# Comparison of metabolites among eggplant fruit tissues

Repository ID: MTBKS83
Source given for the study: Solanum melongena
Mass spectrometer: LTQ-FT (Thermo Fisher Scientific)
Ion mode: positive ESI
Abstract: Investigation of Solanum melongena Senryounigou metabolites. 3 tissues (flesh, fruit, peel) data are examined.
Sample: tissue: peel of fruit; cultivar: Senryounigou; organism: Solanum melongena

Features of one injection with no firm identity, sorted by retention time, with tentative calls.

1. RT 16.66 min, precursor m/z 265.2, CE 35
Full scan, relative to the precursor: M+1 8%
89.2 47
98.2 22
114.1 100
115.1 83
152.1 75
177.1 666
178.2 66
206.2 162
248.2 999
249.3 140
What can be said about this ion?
Best ion formula, uncertain: C14H21N2O3+. The call may need more than this one scan.

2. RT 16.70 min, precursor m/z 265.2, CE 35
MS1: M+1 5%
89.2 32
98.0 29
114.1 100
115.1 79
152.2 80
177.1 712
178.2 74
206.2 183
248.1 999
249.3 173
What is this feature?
Best ion formula, uncertain: C14H21N2O3+. The call may need more than this one scan.

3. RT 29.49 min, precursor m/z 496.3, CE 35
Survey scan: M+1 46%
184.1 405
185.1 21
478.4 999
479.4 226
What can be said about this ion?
Best ion formula, uncertain: C24H51NO7P+. The call may need more than this one scan.

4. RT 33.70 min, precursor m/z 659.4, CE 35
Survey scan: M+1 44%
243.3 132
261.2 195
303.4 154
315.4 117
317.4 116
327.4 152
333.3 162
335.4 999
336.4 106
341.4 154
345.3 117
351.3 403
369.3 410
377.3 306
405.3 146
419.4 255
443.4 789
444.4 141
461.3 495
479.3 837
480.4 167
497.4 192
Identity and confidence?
Best ion formula, uncertain: C33H55O13+. The call may need more than this one scan.

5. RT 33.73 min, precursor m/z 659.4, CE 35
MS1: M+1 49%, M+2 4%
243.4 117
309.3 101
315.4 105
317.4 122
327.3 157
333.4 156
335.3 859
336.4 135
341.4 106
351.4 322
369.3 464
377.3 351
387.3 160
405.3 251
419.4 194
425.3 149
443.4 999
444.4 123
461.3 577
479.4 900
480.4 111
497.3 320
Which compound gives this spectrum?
Best ion formula, uncertain: C33H55O13+. The call may need more than this one scan.

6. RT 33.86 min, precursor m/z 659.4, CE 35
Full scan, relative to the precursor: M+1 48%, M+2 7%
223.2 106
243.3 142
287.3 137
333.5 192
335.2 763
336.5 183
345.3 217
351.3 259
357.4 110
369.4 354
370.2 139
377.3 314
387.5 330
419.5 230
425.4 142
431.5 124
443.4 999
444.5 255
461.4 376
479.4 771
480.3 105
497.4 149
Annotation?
Best ion formula, uncertain: C33H55O13+. The call may need more than this one scan.

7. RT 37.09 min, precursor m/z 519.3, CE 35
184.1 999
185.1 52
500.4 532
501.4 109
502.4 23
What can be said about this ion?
Best ion formula, uncertain: C30H47O7+. The call may need more than this one scan. The spectrum may be mixed.

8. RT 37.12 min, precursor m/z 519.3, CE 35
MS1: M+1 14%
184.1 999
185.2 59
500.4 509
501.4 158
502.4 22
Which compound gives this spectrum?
Best ion formula, uncertain: C30H47O7+. The call may need more than this one scan.

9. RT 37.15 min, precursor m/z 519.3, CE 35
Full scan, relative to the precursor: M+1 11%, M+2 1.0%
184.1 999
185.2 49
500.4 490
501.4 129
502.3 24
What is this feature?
Best ion formula, uncertain: C30H47O7+. The call may need more than this one scan.

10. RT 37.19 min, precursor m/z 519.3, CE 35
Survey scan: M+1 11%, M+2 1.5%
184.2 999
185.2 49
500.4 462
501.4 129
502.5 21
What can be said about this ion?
Best ion formula, uncertain: C30H47O7+. The call may need more than this one scan.

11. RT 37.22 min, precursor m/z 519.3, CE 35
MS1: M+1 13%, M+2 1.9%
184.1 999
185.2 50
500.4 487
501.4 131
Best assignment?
Best ion formula, uncertain: C30H47O7+. The call may need more than this one scan.

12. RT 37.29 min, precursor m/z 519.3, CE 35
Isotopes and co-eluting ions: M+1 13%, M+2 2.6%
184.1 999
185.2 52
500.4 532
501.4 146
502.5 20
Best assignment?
Best ion formula, uncertain: C30H47O7+. The call may need more than this one scan.

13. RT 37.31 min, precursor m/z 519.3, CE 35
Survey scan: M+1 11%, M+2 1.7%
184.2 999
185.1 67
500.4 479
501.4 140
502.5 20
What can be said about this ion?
Best ion formula, uncertain: C30H47O7+. The call may need more than this one scan.

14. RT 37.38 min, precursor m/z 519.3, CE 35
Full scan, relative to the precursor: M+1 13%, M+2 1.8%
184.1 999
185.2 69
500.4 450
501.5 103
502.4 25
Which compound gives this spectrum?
Best ion formula, uncertain: C30H47O7+. The call may need more than this one scan.

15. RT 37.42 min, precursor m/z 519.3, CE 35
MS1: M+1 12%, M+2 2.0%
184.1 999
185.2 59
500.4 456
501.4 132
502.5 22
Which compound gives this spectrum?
Best ion formula, uncertain: C30H47O7+. The call may need more than this one scan.
